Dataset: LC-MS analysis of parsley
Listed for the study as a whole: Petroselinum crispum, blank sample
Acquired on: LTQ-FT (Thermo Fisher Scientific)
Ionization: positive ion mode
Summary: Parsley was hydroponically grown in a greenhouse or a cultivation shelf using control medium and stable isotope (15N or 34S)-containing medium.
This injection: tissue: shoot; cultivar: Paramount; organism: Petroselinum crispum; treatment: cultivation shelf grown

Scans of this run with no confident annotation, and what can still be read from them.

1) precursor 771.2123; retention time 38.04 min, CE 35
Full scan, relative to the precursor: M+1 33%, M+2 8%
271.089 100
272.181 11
Best ion formula, uncertain: C37H39O18+. This scan alone may not settle the call. Much of the strong signal is not assigned to this ion.

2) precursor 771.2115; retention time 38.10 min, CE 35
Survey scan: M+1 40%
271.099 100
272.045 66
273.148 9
Best ion formula, uncertain: C37H39O18+. This scan alone may not settle the call.

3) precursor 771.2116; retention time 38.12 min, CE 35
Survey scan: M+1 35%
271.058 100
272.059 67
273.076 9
Best ion formula, uncertain: C37H39O18+. This scan alone may not settle the call.

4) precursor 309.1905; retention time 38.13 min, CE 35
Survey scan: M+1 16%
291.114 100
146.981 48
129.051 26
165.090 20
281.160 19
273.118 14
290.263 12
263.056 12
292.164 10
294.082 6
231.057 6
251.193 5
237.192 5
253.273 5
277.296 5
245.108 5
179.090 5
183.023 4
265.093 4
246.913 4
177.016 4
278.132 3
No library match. No formula scored well. Neutral losses: NH3 to 292.164, C2H4 to 281.160.

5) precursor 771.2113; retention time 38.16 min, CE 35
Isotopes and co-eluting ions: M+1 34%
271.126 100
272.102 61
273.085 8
Best ion formula, uncertain: C37H39O18+. This scan alone may not settle the call. Much of the strong signal is not assigned to this ion.

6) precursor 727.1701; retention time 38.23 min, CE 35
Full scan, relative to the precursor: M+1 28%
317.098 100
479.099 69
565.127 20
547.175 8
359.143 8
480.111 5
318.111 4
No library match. Ranked ion formulas (unconfirmed): C25H36N4O19P+ 0.21.

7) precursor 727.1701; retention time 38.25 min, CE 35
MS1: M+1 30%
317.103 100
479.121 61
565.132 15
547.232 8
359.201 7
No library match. Ranked ion formulas (unconfirmed): C23H41N2O20P2+ 0.09.

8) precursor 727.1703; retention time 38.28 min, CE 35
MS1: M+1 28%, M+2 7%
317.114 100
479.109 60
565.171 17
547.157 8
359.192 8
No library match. Ranked ion formulas (unconfirmed): C25H36N4O19P+ 0.22.

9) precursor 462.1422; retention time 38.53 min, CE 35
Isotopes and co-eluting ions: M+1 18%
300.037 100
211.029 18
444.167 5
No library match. Ranked ion formulas (unconfirmed): C21H25N3O7P+ 0.31.

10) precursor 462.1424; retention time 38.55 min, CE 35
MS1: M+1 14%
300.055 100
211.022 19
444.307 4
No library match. No formula scored well.

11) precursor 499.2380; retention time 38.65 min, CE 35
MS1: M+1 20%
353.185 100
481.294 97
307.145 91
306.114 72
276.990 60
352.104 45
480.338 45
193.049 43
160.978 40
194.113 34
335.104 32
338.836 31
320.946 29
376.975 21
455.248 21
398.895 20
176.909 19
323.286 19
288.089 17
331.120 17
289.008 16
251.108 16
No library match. No formula scored well. Neutral losses: CO2 to 455.248.

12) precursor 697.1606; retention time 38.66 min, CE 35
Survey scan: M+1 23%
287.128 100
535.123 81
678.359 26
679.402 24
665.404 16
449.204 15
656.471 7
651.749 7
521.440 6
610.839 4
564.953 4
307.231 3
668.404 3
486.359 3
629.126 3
Best ion formula, uncertain: C30H33O19+. This scan alone may not settle the call. Estimated probability 0.80.
Assigned peaks: 287.128 C17H19O4+; 535.123 C28H23O11+ loss of C2H10O8

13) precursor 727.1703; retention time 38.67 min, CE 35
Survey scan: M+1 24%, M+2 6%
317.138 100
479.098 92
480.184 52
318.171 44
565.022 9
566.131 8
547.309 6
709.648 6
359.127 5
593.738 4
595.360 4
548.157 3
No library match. Ranked ion formulas (unconfirmed): C25H36N4O19P+ 0.22.

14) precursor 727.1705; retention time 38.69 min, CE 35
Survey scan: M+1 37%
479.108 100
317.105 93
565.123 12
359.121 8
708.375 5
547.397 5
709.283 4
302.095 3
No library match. Ranked ion formulas (unconfirmed): C25H36N4O19P+ 0.12.

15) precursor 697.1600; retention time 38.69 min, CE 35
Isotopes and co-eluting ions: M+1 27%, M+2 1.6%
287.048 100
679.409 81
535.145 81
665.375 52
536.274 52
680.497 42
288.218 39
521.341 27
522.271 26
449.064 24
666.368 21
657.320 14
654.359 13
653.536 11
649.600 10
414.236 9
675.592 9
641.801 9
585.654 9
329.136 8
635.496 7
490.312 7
Best ion formula, uncertain: C30H33O19+. Much of the strong signal is not assigned to this ion.

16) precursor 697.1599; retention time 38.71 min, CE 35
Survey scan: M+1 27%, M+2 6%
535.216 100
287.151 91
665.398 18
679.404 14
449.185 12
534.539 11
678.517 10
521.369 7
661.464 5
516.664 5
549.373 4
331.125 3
Best ion formula, uncertain: C30H33O19+. This scan alone may not settle the call. Much of the strong signal is not assigned to this ion.

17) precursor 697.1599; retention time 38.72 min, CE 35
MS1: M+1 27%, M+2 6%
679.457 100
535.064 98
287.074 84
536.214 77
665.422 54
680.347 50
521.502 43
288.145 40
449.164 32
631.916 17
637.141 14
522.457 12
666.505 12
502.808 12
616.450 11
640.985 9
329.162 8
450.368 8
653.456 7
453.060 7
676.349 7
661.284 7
Best ion formula, uncertain: C30H33O19+. This scan alone may not settle the call. Much of the strong signal is not assigned to this ion.

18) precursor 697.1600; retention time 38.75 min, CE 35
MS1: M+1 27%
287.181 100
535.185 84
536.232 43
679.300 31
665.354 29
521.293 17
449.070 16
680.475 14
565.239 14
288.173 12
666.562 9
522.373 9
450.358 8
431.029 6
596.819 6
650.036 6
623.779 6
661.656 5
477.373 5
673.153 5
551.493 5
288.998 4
Best ion formula, uncertain: C30H33O19+. This scan alone may not settle the call.

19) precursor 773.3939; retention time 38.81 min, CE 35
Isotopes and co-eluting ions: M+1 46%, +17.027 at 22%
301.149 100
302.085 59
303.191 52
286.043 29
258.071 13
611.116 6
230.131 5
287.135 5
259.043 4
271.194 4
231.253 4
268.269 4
Best ion formula, uncertain: C38H61O16+. This scan alone may not settle the call. Estimated probability 0.76.
Assigned peaks: 301.149 C11H25O9+

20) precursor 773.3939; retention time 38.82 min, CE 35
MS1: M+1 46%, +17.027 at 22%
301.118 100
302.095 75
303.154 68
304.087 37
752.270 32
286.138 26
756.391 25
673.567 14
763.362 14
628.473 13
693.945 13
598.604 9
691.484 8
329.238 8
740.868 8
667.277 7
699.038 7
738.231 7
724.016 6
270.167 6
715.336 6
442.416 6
Best ion formula, uncertain: C38H61O16+. This scan alone may not settle the call. Much of the strong signal is not assigned to this ion.

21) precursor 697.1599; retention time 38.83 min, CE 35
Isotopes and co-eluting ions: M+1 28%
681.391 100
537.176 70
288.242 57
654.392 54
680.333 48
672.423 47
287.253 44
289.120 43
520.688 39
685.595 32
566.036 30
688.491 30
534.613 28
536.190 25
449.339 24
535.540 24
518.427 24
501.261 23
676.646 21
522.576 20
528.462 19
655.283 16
Best ion formula, uncertain: C30H33O19+. This scan alone may not settle the call. Much of the strong signal is not assigned to this ion.

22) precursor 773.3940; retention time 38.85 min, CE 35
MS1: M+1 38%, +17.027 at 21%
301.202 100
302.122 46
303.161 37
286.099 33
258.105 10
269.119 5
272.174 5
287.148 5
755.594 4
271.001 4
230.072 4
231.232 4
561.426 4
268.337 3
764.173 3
Best ion formula, uncertain: C38H61O16+. This scan alone may not settle the call. Estimated probability 0.76.
Assigned peaks: 286.099 C20H14O2+•; 287.148 C14H23O6+; 301.202 C16H29O5+
